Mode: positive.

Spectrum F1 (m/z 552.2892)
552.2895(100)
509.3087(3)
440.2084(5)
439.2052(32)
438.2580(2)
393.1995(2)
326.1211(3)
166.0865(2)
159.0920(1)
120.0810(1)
Ion C25H43N3NaO9+, likely [M+Na]+ of C25H43N3O9; structure open. Likely class: Carboxylic acids and derivatives. This ion alone may not settle the call. Confidence 0.90. RT = 223 s.
Peak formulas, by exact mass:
- 120.0810 C8H10N+
- 159.0920 C10H11N2+
- 166.0865 C9H12NO2+
- 326.1211 C13H21NNaO7+
- 393.1995 C18H30N2NaO6+
- 438.2580 C20H37N3NaO6+
- 439.2052 C19H32N2NaO8+
- 552.2895 C25H43N3NaO9+ (precursor)

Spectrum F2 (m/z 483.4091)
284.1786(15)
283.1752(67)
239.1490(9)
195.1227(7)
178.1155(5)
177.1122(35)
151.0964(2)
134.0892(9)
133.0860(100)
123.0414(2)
Ion C25H56NO7+, likely [M+NH4]+ of C25H52O7; structure open. The selected precursor is its M+1 isotope peak. Confidence 0.72. RT = 482 s

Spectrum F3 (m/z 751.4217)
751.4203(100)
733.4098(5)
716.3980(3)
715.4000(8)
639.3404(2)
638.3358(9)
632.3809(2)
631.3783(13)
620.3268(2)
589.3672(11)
Neutral losses: H2O to 733.4098, 2 H2O to 715.4000, C6H10O5 to 589.3672. RT = 116 s

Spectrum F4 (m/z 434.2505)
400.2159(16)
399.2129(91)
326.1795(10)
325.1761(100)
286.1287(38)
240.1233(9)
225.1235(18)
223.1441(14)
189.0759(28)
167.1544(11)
Ion formula probably C19H36N3O8+. This ion alone may not settle the call. Confidence 0.68. RT = 185 s.
Peak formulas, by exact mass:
- 167.1544 C10H19N2+
- 189.0759 C8H13O5+
- 223.1441 C12H19N2O2+
- 225.1235 C11H17N2O3+
- 240.1233 C12H18NO4+
- 286.1287 C13H20NO6+
- 325.1761 C16H25N2O5+
- 399.2129 C19H31N2O7+

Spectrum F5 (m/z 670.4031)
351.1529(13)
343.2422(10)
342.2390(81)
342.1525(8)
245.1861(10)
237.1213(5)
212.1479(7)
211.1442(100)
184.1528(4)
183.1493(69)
Unassigned. RT = 154 s

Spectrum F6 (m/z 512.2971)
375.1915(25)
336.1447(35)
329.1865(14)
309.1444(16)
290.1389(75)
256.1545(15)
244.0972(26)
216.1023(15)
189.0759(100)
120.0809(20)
Candidate ion formulas, none certain: C25H42N3O8+ 0.24. Low-mass fragments fit 120.0809 C8H10N+. Often a marker: 120.0809 (phenylalanine immonium); isomers are possible. RT = 249 s

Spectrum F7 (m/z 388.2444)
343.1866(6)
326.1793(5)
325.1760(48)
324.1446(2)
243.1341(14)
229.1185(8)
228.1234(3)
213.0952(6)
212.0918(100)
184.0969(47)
Ion formula probably C18H34N3O6+. The call may need more than this one scan. Confidence 0.52. RT = 186 s.
Peak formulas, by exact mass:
- 184.0969 C9H14NO3+
- 212.0918 C10H14NO4+
- 229.1185 C10H17N2O4+
- 243.1341 C11H19N2O4+
- 325.1760 C16H25N2O5+
- 343.1866 C16H27N2O6+

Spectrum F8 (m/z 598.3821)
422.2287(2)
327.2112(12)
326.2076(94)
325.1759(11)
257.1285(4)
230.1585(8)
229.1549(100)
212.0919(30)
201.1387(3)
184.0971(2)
Unknown. RT = 258 s

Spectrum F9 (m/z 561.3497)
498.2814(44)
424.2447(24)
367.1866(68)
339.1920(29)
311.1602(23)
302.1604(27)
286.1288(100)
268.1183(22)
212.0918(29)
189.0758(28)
Candidate ion formulas, none certain: C26H49N4O9+ 0.14. RT = 207 s

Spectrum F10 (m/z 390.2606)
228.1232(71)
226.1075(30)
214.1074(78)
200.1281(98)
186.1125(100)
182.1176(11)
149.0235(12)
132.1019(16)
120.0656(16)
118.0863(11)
Low-mass fragments fit 132.1019 C6H14NO2+, 120.0656 C4H10NO3+, 118.0863 C5H12NO2+. RT = 209 s

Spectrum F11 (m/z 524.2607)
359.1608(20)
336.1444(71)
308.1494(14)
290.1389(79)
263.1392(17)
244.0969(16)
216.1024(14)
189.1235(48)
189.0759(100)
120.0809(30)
Ion formula probably C25H38N3O9+. Confidence 0.53. RT = 207 s.
Peak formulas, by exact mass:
- 120.0809 C8H10N+
- 189.0759 C8H13O5+
- 189.1235 C8H17N2O3+
- 216.1024 C13H14NO2+
- 244.0969 C14H14NO3+
- 263.1392 C14H19N2O3+
- 290.1389 C16H20NO4+
- 308.1494 C16H22NO5+
- 336.1444 C17H22NO6+
- 359.1608 C19H23N2O5+

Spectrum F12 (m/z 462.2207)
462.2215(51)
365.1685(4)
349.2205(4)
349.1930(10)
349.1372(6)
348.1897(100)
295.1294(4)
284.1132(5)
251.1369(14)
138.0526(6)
Ion C21H33N3NaO7+, likely [M+Na]+ of C21H33N3O7; structure open. This ion alone may not settle the call. Confidence 0.74. RT = 203 s.
Peak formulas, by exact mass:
- 138.0526 C5H9NNaO2+
- 251.1369 C11H20N2NaO3+
- 284.1132 C13H18NO6+
- 295.1294 C14H19N2O5+
- 348.1897 C16H27N3NaO4+
- 349.1372 C15H22N2NaO6+
- 462.2215 C21H33N3NaO7+ (precursor)

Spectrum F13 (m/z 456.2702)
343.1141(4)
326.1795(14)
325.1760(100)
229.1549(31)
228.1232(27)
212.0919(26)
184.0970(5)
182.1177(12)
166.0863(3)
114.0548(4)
Ion C22H38N3O7+, likely [M+H]+ of C22H37N3O7; structure open. Likely class: Carboxylic acids and derivatives. Confidence 0.89. RT = 271 s.
Peak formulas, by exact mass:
- 182.1177 C10H16NO2+
- 184.0970 C9H14NO3+
- 212.0919 C10H14NO4+
- 228.1232 C11H18NO4+
- 229.1549 C11H21N2O3+
- 325.1760 C16H25N2O5+

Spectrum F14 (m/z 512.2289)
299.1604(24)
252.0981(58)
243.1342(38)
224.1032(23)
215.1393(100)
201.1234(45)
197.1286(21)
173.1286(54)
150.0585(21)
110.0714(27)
Ion C20H38N3O10S+, likely [M+H]+ of C20H37N3O10S; structure open. This scan alone may not settle the call. Confidence 0.76. RT = 107 s.
Peak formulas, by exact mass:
- 110.0714 C5H8N3+
- 150.0585 C5H12NO2S+
- 173.1286 C8H17N2O2+
- 197.1286 C10H17N2O2+
- 201.1234 C9H17N2O3+
- 215.1393 C10H19N2O3+
- 224.1032 C10H14N3O3+
- 243.1342 C11H19N2O4+
- 252.0981 C11H14N3O4+
- 299.1604 C14H23N2O5+

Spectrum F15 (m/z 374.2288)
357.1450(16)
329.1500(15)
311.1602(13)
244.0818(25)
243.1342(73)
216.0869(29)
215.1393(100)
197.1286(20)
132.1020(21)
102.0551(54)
[M+H]+ of C17H31N3O6; a weak lead is Leu-Glu-Ile, CCC(C)C(NC(=O)C(CCC(=O)O)NC(=O)C(N)CC(C)C)C(=O)O or something close to it. Confidence 0.51. RT = 161 s.
Peak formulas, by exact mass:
- 102.0551 C4H8NO2+
- 132.1020 C6H14NO2+
- 197.1286 C10H17N2O2+
- 215.1393 C10H19N2O3+
- 216.0869 C9H14NO5+
- 243.1342 C11H19N2O4+
- 244.0818 C10H14NO6+
- 311.1602 C15H23N2O5+

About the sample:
Sample origin: Methylibium sp. YR605
MS platform: Q Exactive
Sample: material: culture supernatant; extract: methanol-water (1:1); strain: Methylibium sp. YR605; medium: R2A; method: C18 reverse phase, positive mode, Q Exactive
Data set: Populus trees 153 microbial isolates
